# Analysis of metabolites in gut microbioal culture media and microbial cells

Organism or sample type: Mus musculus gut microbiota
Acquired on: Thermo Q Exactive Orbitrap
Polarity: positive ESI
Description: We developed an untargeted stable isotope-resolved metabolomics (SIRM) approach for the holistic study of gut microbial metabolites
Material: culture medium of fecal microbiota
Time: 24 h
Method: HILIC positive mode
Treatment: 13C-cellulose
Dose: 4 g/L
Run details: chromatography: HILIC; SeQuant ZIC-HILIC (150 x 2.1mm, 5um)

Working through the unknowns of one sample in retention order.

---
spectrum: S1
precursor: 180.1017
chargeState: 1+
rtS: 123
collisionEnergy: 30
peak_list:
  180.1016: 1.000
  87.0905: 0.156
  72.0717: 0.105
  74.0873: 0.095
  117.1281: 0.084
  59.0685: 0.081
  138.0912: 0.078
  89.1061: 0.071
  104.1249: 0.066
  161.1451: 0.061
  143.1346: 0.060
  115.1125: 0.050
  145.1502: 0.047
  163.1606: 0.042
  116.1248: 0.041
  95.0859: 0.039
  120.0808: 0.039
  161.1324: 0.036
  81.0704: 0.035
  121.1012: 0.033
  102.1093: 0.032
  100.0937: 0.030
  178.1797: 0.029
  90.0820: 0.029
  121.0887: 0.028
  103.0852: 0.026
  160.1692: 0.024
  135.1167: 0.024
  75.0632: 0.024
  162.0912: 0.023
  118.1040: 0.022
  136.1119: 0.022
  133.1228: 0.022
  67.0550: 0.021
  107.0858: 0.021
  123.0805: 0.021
C10H14NO2+; most likely C10H13NO2 as [M+H]+. No structure assigned.

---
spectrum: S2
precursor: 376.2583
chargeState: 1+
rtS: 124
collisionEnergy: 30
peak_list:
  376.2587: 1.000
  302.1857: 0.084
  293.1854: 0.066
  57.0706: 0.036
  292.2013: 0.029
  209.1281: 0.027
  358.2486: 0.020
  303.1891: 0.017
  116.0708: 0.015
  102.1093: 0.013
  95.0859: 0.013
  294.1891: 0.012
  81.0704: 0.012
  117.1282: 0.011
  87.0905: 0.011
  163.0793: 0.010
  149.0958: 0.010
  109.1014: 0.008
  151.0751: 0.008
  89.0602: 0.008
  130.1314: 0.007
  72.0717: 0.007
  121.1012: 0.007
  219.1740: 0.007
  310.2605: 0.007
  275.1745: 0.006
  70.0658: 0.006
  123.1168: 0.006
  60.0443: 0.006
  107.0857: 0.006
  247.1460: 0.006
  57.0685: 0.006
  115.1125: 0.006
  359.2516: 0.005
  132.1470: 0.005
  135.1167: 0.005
Ion formula probably C21H34N3O3+. (p = 0.58).
Structure candidates for C21H33N3O3 [M+H]+, most likely first: 0.44 CC(C)(C)C(=O)Nc1cc(NC(=O)C(C)(C)C)cc(NC(=O)C(C)(C)C)c1; 0.56 none of these
Peak assignments: 57.0706 = C4H9+; 60.0443 = C2H6NO+; 70.0658 = C4H8N+; 81.0704 = C6H9+; 95.0859 = C7H11+; 107.0857 = C8H11+; 109.1014 = C8H13+; 115.1125 = C7H15O+; 116.0708 = C5H10NO2+; 117.1282 = C7H17O+; 121.1012 = C9H13+; 123.1168 = C9H15+; 135.1167 = C10H15+; 149.0958 = C10H13O+; 151.0751 = C9H11O2+; 209.1281 = C11H17N2O2+ loss of C10H17NO; 219.1740 = C15H23O+ loss of C6H11N3O2; 247.1460 = C14H19N2O2+ loss of C7H15NO; 275.1745 = C16H23N2O2+ loss of C5H11NO; 292.2013 = C16H26N3O2+ loss of C5H8O; 293.1854 = C16H25N2O3+ loss of C5H9N; 302.1857 = C17H24N3O2+ loss of C4H10O; 358.2486 = C21H32N3O2+ loss of H2O; 376.2587 = precursor

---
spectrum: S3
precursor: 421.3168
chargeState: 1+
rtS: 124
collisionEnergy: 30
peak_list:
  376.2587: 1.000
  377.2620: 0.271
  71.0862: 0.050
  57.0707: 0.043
Ion formula probably C23H41N4O3+. (p = 0.51).
Peak assignments: 57.0707 = C4H9+; 71.0862 = C5H11+; 376.2587 = C21H34N3O3+ loss of C2H7N

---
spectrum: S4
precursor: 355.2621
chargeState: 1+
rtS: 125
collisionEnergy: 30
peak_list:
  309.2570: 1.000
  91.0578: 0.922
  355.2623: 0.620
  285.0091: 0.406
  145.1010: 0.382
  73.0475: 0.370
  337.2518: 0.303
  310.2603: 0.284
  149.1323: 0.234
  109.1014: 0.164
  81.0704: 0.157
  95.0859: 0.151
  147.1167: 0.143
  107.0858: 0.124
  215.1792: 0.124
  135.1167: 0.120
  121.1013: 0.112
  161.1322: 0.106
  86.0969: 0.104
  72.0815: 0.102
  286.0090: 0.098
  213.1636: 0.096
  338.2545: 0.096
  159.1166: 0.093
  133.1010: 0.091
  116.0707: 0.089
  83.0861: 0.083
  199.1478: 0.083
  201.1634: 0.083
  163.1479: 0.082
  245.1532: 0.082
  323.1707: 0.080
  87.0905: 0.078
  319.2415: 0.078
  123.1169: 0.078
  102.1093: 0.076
Mass differences fit H2O to 337.2518, CH2O2 to 309.2570. Small ions: 163.1479 C12H19+, 161.1322 C12H17+, 159.1166 C12H15+, 149.1323 C11H17+, 147.1167 C11H15+, 145.1010 C11H13+, 135.1167 C10H15+, 133.1010 C10H13+, 123.1169 C9H15+, 121.1013 C9H13+, 116.0707 C5H10NO2+, 109.1014 C8H13+, 107.0858 C8H11+, 95.0859 C7H11+, 86.0969 C5H12N+, 83.0861 C6H11+, 81.0704 C6H9+, 72.0815 C4H10N+. No confident formula. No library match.

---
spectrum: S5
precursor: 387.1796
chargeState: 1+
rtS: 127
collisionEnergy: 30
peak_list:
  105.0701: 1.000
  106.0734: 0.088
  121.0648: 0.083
Tentatively Cc1ccc(C2OC3COC(c4ccc(C)cc4)OC3C(C(O)CO)O2)cc1 (C22H26O6, [M+H]+). (p = 0.51).
Structure candidates for C22H26O6 [M+H]+, most likely first: 0.51 Cc1ccc(C2OC3COC(c4ccc(C)cc4)OC3C(C(O)CO)O2)cc1; 0.05 Cc1ccc(C2OCC(C3OC(c4ccc(C)cc4)OC3C(O)CO)O2)cc1; 0.04 Cc1ccc(C2OCC(C(O)C(O)C3COC(c4ccc(C)cc4)O3)O2)cc1; 0.40 none of these
Peak assignments: 105.0701 = C8H9+; 121.0648 = C8H9O+

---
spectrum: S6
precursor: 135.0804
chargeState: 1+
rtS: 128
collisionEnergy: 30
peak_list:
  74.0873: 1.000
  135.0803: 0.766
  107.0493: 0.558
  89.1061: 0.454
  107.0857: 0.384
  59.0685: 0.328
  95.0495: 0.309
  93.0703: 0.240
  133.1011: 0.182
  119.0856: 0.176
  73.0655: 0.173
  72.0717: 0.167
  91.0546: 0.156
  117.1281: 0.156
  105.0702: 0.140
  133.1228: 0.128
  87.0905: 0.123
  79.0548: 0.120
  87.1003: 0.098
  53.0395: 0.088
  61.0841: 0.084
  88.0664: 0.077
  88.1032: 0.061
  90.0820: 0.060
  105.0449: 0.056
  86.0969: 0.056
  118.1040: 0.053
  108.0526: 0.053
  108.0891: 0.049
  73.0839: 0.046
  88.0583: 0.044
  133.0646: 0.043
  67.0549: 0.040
C9H11O+; most likely C9H10O as [M+H]+. No structure assigned.

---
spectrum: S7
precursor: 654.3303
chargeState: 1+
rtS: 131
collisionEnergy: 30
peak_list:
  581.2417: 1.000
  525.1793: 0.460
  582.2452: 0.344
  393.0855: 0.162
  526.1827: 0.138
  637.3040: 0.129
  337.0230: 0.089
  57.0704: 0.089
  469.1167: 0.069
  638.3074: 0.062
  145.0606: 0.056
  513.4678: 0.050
Ion formula probably C33H54NO8P2+. The call may need more than this one scan. (p = 0.57).
Structure candidates for C33H50O8P2 [M+NH4]+, most likely first: 0.30 CC(C)(C)c1ccc(OP2(=O)OCC3(CO2)COP(=O)(Oc2ccc(C(C)(C)C)cc2C(C)(C)C)OC3)c(C(C)(C)C)c1; 0.70 none of these
Peak assignments: 57.0704 = C4H9+; 337.0230 = C11H15O8P2+; 393.0855 = C15H23O8P2+; 469.1167 = C21H27O8P2+ loss of C12H27N; 525.1793 = C25H35O8P2+ loss of C8H19N; 581.2417 = C29H43O8P2+ loss of C4H11N; 637.3040 = C33H51O8P2+ loss of NH3

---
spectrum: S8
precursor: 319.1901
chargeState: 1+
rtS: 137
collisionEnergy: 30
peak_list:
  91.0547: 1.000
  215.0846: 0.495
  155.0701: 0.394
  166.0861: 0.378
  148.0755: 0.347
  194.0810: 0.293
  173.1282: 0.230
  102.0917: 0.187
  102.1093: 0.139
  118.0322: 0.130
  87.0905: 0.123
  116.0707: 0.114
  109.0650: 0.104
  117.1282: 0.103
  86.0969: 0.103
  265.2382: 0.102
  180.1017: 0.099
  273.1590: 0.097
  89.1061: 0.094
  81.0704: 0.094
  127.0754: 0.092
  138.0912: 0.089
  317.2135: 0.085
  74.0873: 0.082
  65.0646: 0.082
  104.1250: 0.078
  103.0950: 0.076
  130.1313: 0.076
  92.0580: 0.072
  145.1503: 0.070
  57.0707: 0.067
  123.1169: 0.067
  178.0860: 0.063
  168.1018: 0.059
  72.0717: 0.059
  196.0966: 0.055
Small ions: 123.1169 C9H15+, 117.1282 C7H17O+, 116.0707 C5H10NO2+, 102.0917 C5H12NO+, 91.0547 C7H7+, 86.0969 C5H12N+, 81.0704 C6H9+, 57.0707 C4H9+. No confident formula. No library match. The spectrum may be mixed.

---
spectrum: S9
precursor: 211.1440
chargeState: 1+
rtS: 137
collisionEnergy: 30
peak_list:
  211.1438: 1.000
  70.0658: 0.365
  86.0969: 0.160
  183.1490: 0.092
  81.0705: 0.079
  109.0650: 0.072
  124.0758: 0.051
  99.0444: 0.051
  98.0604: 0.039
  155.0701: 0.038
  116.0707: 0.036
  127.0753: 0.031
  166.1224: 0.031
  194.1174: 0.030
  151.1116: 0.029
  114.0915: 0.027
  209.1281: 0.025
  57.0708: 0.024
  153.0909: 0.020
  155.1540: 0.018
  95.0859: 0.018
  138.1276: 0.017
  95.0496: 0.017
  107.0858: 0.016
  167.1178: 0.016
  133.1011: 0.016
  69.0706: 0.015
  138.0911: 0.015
Likely Cyclo(proline-leucine), CC(C)CC1NC(=O)C2CCCN2C1=O or a close isomer (C11H18N2O2, [M+H]+). Class: Carboxylic acids and derivatives. (p = 0.77) The spectrum may be mixed.
Structure candidates for C11H18N2O2 [M+H]+, most likely first: 0.77 Cyclo(proline-leucine), CC(C)CC1NC(=O)C2CCCN2C1=O; 0.23 none of these
Peak assignments: 57.0708 = C4H9+ loss of C7H10N2O2; 69.0706 = C5H9+ loss of C6H10N2O2; 70.0658 = C4H8N+ loss of C7H11NO2; 81.0705 = C6H9+ loss of C5H10N2O2; 86.0969 = C5H12N+ loss of C6H7NO2; 95.0496 = C6H7O+ loss of C5H12N2O; 95.0859 = C7H11+ loss of C4H8N2O2; 98.0604 = C5H8NO+ loss of C6H11NO; 99.0444 = C5H7O2+ loss of C6H12N2; 107.0858 = C8H11+ loss of C3H8N2O2; 109.0650 = C7H9O+ loss of C4H10N2O; 114.0915 = C6H12NO+ loss of C5H7NO; 116.0707 = C5H10NO2+ loss of C6H9N; 124.0758 = C7H10NO+ loss of C4H9NO; 127.0753 = C7H11O2+ loss of C4H8N2; 133.1011 = C10H13+ loss of CH6N2O2; 138.0911 = C8H12NO+ loss of C3H7NO; 138.1276 = C9H16N+ loss of C2H3NO2; 151.1116 = C10H15O+ loss of CH4N2O; 153.0909 = C9H13O2+ loss of C2H6N2; 155.1540 = C9H19N2+ loss of C2O2; 166.1224 = C10H16NO+ loss of CH3NO; 167.1178 = C9H15N2O+ loss of C2H4O; 183.1490 = C10H19N2O+ loss of CO; 194.1174 = C11H16NO2+ loss of NH3; 211.1438 = precursor

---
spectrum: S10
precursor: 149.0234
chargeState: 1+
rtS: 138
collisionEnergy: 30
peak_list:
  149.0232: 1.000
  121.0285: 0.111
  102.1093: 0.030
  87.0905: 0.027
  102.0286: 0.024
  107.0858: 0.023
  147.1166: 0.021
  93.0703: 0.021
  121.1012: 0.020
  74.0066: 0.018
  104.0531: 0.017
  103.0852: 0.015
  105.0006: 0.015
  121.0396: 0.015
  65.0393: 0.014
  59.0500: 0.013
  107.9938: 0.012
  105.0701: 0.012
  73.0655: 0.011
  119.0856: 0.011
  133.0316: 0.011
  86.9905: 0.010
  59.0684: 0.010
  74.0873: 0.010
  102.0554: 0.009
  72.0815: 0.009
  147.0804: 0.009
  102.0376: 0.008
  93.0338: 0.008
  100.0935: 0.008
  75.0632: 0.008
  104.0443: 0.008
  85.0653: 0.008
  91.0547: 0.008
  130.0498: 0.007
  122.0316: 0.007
Ion formula probably C8H5O3+.

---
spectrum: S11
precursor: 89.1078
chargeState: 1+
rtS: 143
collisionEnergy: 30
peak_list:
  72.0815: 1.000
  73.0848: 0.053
[M+H]+ of C4H12N2, probably Putrescine, NCCCCN. Class: Organonitrogen compounds. A better scan would help confirm this. (p = 0.83).
Structure candidates for C4H12N2 [M+H]+, most likely first: 0.83 Putrescine, NCCCCN; 0.17 none of these
Peak assignments: 72.0815 = C4H10N+ loss of NH3

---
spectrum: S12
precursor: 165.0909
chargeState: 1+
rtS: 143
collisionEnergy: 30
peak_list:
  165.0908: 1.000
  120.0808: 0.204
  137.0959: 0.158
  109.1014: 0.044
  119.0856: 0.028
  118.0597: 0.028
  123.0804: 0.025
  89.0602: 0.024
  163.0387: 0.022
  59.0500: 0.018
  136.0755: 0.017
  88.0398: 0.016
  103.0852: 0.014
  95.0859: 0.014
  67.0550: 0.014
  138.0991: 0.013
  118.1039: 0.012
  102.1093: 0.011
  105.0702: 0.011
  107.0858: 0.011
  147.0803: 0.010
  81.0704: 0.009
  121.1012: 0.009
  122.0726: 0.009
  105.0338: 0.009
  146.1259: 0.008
Mass differences fit CO to 137.0959, C2H2O to 123.0804, CH2O2 to 119.0856. Small ions: 120.0808 C8H10N+, 119.0856 C9H11+, 109.1014 C8H13+, 107.0858 C8H11+, 105.0702 C8H9+, 95.0859 C7H11+, 89.0602 C4H9O2+, 67.0550 C5H7+, 59.0500 C3H7O+. No confident formula. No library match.

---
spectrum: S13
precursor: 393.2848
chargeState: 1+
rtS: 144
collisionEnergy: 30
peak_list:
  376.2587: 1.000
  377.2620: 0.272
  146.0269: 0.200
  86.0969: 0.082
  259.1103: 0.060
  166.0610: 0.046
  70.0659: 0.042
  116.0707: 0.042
Ion formula probably C21H37N4O3+. This ion alone may not settle the call. (p = 0.73).
Peak assignments: 70.0659 = C4H8N+; 86.0969 = C5H12N+; 116.0707 = C5H10NO2+; 166.0610 = C7H8N3O2+; 376.2587 = C21H34N3O3+ loss of NH3

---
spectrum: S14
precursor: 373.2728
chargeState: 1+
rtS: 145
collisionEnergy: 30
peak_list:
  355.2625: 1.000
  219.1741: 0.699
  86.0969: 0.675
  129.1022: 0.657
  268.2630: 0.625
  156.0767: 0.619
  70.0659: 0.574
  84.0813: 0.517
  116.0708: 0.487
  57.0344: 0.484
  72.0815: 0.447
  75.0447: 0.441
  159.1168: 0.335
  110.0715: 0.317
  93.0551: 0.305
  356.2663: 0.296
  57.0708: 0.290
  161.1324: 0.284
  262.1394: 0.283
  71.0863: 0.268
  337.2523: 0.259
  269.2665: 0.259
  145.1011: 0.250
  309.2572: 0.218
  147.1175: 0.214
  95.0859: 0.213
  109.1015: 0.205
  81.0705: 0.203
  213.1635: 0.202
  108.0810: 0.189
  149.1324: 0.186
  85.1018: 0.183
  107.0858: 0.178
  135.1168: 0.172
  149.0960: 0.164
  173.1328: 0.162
Mass differences fit H2O to 355.2625, 2 H2O to 337.2523, CH2O2 + H2O to 309.2572. Small ions: 173.1328 C13H17+, 161.1324 C12H17+, 159.1168 C12H15+, 156.0767 C6H10N3O2+, 149.1324 C11H17+, 147.1175 C11H15+, 145.1011 C11H13+, 135.1168 C10H15+, 116.0708 C5H10NO2+, 109.1015 C8H13+, 108.0810 C7H10N+, 107.0858 C8H11+, 95.0859 C7H11+, 93.0551 C3H9O3+, 86.0969 C5H12N+, 85.1018 C6H13+, 84.0813 C5H10N+, 81.0705 C6H9+, 75.0447 C3H7O2+, 72.0815 C4H10N+, 71.0863 C5H11+, 70.0659 C4H8N+, 57.0708 C4H9+, 57.0344 C3H5O+. No confident formula. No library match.

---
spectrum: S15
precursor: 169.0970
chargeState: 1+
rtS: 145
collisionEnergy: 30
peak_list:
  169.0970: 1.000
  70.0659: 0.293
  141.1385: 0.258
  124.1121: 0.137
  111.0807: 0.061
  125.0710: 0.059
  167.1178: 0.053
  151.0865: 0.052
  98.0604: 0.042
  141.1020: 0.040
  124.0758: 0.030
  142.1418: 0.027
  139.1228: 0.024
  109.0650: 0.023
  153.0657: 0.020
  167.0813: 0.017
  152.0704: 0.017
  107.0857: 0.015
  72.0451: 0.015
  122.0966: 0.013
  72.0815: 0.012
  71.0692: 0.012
C8H13N2O2+; most likely C8H12N2O2 as [M+H]+. No structure assigned. (p = 0.87).
Peak assignments: 70.0659 = C4H8N+ loss of C4H5NO2; 72.0451 = C3H6NO+ loss of C5H7NO; 72.0815 = C4H10N+ loss of C4H3NO2; 98.0604 = C5H8NO+ loss of C3H5NO; 109.0650 = C7H9O+ loss of CH4N2O; 111.0807 = C7H11O+ loss of CH2N2O; 124.0758 = C7H10NO+ loss of CH3NO; 125.0710 = C6H9N2O+ loss of C2H4O; 141.1020 = C7H13N2O+ loss of CO; 151.0865 = C8H11N2O+ loss of H2O; 152.0704 = C8H10NO2+ loss of NH3; 153.0657 = C7H9N2O2+ loss of CH4; 169.0970 = precursor

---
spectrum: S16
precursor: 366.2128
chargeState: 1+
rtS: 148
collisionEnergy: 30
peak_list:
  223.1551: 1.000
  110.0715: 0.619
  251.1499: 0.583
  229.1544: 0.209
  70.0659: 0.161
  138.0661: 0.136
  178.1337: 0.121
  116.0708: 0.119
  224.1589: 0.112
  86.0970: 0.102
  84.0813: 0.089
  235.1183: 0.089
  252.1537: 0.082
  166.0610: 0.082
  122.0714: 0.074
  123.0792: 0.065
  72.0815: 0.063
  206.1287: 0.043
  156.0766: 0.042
[M+H]+ of C17H27N5O4; a weak lead is CC(C)CC(NC(=O)C(N)Cc1cnc[nH]1)C(=O)N1CCCC1C(=O)O or something close to it. Class: Carboxylic acids and derivatives. (p = 0.52).
Structure candidates for C17H27N5O4 [M+H]+, most likely first: 0.25 CC(C)CC(NC(=O)C(N)Cc1cnc[nH]1)C(=O)N1CCCC1C(=O)O; 0.16 CCC(C)C(NC(=O)C(N)Cc1cnc[nH]1)C(=O)N1CCCC1C(=O)O; 0.59 none of these
Peak assignments: 70.0659 = C4H8N+; 72.0815 = C4H10N+; 84.0813 = C5H10N+; 86.0970 = C5H12N+; 110.0715 = C5H8N3+; 116.0708 = C5H10NO2+; 122.0714 = C6H8N3+; 138.0661 = C6H8N3O+; 156.0766 = C6H10N3O2+; 166.0610 = C7H8N3O2+; 178.1337 = C10H16N3+ loss of C7H12N2O4; 206.1287 = C11H16N3O+ loss of C6H12N2O3; 223.1551 = C11H19N4O+ loss of C6H9NO3; 229.1544 = C11H21N2O3+ loss of C6H7N3O; 235.1183 = C11H15N4O2+ loss of C6H13NO2; 251.1499 = C12H19N4O2+ loss of C5H9NO2
